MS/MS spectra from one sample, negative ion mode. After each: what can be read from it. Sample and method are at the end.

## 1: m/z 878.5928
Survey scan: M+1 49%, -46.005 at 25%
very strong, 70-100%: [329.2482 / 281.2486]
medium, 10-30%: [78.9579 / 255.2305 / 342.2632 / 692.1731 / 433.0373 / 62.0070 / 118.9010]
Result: Ion formula C49H85NO10P-; adduct and structure open. This scan alone may not settle the call. Eluted at 602 s.

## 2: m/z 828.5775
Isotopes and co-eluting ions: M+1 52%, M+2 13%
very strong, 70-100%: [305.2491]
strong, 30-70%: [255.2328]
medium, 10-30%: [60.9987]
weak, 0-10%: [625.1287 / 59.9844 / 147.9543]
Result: Likely formula C44H82NO8P ([M+HCOO]-, ion C45H83NO10P-). Likely class: Glycerophospholipids. Confidence 0.82. Eluted at 607 s.
Peak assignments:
- 305.2491 C20H33O2-
- 255.2328 C16H31O2-

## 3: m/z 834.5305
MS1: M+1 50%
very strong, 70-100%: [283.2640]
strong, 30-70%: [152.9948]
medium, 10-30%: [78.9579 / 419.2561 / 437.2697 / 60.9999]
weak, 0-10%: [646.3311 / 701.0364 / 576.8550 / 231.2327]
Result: A weak lead: PS 40:6, C46H78NO10P, [M-H]-. This spectrum alone may not be enough to confirm it. Confidence 0.60. Eluted at 608 s.
Peak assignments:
- 283.2640 C18H35O2-

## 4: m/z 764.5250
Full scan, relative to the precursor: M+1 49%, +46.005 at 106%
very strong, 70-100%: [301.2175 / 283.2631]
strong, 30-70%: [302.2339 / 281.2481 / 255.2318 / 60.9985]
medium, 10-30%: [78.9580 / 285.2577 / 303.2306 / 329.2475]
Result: Lipid PE 38:5 (C43H76NO8P, [M-H]-); chains and positions are not fixed. Eluted at 612 s.

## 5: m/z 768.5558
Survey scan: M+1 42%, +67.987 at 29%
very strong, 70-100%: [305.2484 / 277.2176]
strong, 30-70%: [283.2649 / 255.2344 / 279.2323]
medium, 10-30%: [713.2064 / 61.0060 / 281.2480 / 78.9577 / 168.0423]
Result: Likely formula C43H80NO8P ([M-H]-, ion C43H79NO8P-). This scan alone may not settle the call. Confidence 0.92. Eluted at 613 s.
Possible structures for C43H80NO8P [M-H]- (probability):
- 25% PE-NMe2(16:0/20:3(5Z,8Z,11Z)), CCCCCCCCC=CCC=CCC=CCCCC(=O)OC(COC(=O)CCCCCCCCCCCCCCC)COP(=O)(O)OCCN(C)C
- 11% PE-NMe2(20:3(8Z,11Z,14Z)/16:0), CCCCCC=CCC=CCC=CCCCCCCC(=O)OCC(COP(=O)(O)OCCN(C)C)OC(=O)CCCCCCCCCCCCCCC
- 4% PE-NMe2(18:3(6Z,9Z,12Z)/18:0), CCCCCC=CCC=CCC=CCCCCC(=O)OCC(COP(=O)(O)OCCN(C)C)OC(=O)CCCCCCCCCCCCCCCCC
- 60% not listed
Peak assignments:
- 305.2484 C20H33O2-
- 283.2649 C18H35O2-
- 277.2176 C18H29O2-
- 255.2344 C16H31O2-

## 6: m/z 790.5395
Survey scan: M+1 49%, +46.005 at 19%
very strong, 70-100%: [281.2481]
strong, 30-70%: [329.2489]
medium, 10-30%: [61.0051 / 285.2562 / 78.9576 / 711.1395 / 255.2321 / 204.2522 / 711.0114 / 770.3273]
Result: Ion formula C45H77NO8P-; adduct and structure open. This scan alone may not settle the call. Eluted at 614 s.

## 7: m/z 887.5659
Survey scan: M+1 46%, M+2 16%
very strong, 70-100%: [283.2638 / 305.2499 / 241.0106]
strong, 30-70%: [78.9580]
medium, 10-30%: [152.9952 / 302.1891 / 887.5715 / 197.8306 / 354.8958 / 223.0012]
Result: Ion formula C47H84O13P-; adduct and structure open. This scan alone may not settle the call. Eluted at 621 s.

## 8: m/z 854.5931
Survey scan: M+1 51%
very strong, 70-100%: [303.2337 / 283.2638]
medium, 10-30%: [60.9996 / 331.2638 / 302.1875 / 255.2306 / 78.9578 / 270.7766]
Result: Likely the lipid PC 38:4 (C46H84NO8P, [M+HCOO]-). Eluted at 621 s.

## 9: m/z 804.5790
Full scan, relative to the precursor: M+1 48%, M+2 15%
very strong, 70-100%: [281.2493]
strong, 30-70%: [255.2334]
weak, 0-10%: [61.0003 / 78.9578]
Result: Likely the lipid PC 34:1 (C42H82NO8P, [M+HCOO]-). Confidence 0.89. Eluted at 623 s.
Peak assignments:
- 281.2493 C18H33O2-
- 255.2334 C16H31O2-

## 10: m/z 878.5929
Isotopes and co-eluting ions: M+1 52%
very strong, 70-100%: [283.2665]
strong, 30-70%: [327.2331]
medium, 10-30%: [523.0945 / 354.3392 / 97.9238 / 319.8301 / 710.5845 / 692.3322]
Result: Tentative composition C49H85NO10P-. Eluted at 625 s.

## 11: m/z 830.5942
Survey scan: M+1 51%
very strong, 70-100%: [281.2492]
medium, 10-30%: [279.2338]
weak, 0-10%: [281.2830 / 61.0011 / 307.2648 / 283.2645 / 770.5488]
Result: Likely formula C44H84NO8P ([M+HCOO]-, ion C45H85NO10P-). Likely class: Glycerophospholipids. Confidence 0.77. Eluted at 630 s.
Peak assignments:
- 307.2648 C20H35O2-
- 283.2645 C18H35O2-
- 281.2492 C18H33O2-
- 279.2338 C18H31O2-

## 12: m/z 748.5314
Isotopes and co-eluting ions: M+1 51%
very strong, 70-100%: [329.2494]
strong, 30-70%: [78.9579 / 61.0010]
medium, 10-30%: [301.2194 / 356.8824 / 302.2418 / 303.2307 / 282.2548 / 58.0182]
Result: A weak lead: PE O-38:6, C43H76NO7P, [M-H]-. Eluted at 634 s.

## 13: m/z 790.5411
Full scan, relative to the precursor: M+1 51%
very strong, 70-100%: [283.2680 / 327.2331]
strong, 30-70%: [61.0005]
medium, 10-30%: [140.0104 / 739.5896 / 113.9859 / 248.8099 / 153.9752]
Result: Ion formula C45H77NO8P-; adduct and structure open. Some main peaks are unassigned, so the spectrum may be mixed. Eluted at 636 s.

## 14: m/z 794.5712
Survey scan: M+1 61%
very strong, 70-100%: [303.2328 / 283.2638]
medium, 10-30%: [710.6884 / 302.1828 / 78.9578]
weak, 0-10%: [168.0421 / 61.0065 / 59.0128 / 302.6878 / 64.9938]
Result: Tentative composition C45H81NO8P-. This ion alone may not settle the call. Eluted at 637 s.

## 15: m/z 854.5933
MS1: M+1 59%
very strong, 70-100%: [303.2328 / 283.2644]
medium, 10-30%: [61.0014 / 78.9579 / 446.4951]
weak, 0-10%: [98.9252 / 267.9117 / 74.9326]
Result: Likely formula C46H84NO8P ([M+HCOO]-, ion C47H85NO10P-). Likely class: Glycerophospholipids. This scan alone may not settle the call. Confidence 0.79. Eluted at 644 s.
Peak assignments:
- 303.2328 C20H31O2-
- 283.2644 C18H35O2-

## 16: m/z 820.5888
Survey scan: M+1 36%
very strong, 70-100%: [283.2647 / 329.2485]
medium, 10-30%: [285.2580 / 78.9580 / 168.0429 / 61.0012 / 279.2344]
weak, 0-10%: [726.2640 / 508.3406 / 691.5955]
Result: Likely formula C47H84NO8P ([M-H]-, ion C47H83NO8P-). Likely class: Glycerophospholipids. Confidence 0.95. Eluted at 645 s.
Possible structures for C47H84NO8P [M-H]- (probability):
- 22% CCCCCC=CCC=CCC=CCC=CCC=CCCC(=O)OCC(COP(=O)(O)OCCN(C)C)OC(=O)CCCCCCCCCCCCCCCCC
- 17% CCCCCC=CCC=CCC=CCC=CCC=CCCC(=O)OC(COC(=O)CCCCCCCCCCCCCCCCC)COP(=O)(O)OCCN(C)C
- 61% not listed
Peak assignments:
- 508.3406 C25H51NO7P-
- 329.2485 C22H33O2-
- 283.2647 C18H35O2-
- 279.2344 C18H31O2-
- 168.0429 C4H11NO4P-

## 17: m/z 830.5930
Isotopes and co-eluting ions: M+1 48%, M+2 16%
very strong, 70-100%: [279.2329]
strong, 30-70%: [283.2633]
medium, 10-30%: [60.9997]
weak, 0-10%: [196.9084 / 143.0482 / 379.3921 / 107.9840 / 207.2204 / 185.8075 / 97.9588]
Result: Likely the lipid PC 36:2 (C44H84NO8P, [M+HCOO]-). This scan alone may not settle the call. Confidence 0.80. Eluted at 652 s.
Peak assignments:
- 279.2329 C18H31O2-
- 143.0482 C3H12O4P-

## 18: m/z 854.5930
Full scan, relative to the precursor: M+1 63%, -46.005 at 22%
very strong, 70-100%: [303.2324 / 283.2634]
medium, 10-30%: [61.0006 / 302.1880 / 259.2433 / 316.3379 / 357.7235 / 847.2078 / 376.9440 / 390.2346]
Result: Tentative composition C47H85NO10P-. This scan alone may not settle the call. Eluted at 655 s.

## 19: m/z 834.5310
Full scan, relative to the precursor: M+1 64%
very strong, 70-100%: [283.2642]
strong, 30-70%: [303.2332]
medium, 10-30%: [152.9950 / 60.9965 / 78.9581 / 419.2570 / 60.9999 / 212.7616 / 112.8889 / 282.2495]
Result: Tentative composition C46H77NO10P-. Confidence 0.58. Eluted at 664 s.
Peak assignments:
- 419.2570 C21H40O6P-
- 303.2332 C20H31O2-
- 283.2642 C18H35O2-

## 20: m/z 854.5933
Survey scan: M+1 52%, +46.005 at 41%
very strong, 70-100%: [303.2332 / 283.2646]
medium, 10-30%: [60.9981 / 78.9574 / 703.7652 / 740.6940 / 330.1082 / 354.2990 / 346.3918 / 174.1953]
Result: Likely formula C46H84NO8P ([M+HCOO]-, ion C47H85NO10P-). This scan alone may not settle the call. Confidence 0.79. Eluted at 666 s.
Peak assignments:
- 303.2332 C20H31O2-
- 283.2646 C18H35O2-

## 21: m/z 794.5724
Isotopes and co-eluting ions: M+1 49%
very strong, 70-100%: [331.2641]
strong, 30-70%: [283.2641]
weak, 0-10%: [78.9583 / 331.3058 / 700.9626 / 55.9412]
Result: A weak lead: PE 40:4, C45H82NO8P, [M-H]-. Confidence 0.51. Eluted at 670 s.
Peak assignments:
- 331.2641 C22H35O2-
- 283.2641 C18H35O2-

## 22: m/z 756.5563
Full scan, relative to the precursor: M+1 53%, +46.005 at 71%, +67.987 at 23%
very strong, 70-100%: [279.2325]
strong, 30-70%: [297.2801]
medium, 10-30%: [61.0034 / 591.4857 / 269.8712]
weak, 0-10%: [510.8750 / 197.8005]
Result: Tentative composition C42H79NO8P-. Eluted at 674 s.

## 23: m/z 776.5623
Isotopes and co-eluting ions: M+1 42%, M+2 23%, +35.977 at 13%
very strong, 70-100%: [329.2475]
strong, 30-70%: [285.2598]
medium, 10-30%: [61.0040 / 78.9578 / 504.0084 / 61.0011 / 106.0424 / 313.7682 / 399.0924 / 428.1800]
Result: Tentative composition C45H79NO7P-. Eluted at 676 s.

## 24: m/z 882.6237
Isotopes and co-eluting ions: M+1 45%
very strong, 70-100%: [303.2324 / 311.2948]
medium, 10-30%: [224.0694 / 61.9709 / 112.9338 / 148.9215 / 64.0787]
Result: Tentative composition C49H89NO10P-. Eluted at 679 s.

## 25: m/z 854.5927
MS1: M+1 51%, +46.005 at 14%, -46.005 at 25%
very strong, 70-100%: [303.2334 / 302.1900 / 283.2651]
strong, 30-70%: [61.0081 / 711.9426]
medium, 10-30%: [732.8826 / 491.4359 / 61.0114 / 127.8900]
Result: Tentative composition C47H85NO10P-. Likely class: Glycerophospholipids. Confidence 0.83. Eluted at 680 s.
Peak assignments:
- 491.4359 C31H57NO3-•
- 303.2334 C20H31O2-
- 302.1900 C15H29NO3P-
- 283.2651 C18H35O2-

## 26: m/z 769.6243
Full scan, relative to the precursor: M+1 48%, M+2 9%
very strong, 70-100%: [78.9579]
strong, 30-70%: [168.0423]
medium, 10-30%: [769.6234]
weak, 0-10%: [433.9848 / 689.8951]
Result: Tentative composition C44H86N2O6P-. Eluted at 681 s.

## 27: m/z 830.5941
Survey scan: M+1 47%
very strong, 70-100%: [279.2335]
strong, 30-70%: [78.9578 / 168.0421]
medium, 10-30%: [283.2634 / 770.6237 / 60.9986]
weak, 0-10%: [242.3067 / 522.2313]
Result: Ion formula C45H85NO10P-; adduct and structure open. This scan alone may not settle the call. Eluted at 686 s.

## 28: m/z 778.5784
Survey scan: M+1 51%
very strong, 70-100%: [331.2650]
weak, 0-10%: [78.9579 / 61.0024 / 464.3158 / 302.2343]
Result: A weak lead: PE O-40:5, C45H82NO7P, [M-H]-. Confidence 0.50. Eluted at 687 s.
Peak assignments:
- 464.3158 C23H47NO6P-
- 331.2650 C22H35O2-
- 302.2343 C16H32NO4-

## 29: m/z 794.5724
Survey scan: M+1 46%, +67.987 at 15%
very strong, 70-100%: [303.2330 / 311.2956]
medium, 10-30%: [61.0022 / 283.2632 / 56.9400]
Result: Likely formula C45H82NO8P ([M-H]-, ion C45H81NO8P-). Likely class: Glycerophospholipids. Confidence 0.88. Eluted at 692 s.
Peak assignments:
- 311.2956 C20H39O2-
- 303.2330 C20H31O2-

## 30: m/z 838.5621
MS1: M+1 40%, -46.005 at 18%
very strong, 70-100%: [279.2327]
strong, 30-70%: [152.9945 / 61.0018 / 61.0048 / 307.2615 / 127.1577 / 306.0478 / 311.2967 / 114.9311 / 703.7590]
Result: Tentative composition C46H81NO10P-. Eluted at 693 s.

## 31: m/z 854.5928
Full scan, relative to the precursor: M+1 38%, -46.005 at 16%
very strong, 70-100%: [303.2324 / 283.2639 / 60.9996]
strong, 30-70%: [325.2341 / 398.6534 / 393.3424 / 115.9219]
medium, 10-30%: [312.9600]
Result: Tentative composition C47H85NO10P-. This scan alone may not settle the call. Eluted at 694 s.

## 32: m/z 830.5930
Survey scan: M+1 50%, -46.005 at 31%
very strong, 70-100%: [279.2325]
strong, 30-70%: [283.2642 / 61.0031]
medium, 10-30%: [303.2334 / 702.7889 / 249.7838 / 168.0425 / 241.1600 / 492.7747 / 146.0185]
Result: Tentative composition C45H85NO10P-. Eluted at 697 s.

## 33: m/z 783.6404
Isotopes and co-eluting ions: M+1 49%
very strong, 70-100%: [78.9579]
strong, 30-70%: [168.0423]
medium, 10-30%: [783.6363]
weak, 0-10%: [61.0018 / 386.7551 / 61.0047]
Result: Tentative composition C45H88N2O6P-. Eluted at 698 s.

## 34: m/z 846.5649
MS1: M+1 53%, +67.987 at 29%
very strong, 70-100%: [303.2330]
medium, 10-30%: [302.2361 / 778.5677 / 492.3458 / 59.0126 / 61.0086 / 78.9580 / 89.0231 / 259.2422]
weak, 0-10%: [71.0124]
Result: Likely the lipid PE O-40:5 (C45H82NO7P, [M-H+HCOONa]-). This ion alone may not settle the call. Confidence 0.90. Eluted at 701 s.
Peak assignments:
- 303.2330 C20H31O2-
- 71.0124 CH4NaO2-

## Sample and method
Species: Mus musculus
Acquired on: Thermo Q Exactive HF-X Orbitrap
Method: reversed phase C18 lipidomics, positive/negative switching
Genotype: wild type
Strain: C57BL/6J
Material: liver
Extract: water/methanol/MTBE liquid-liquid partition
This injection: experimental factor(s): p53 +/+
Dataset: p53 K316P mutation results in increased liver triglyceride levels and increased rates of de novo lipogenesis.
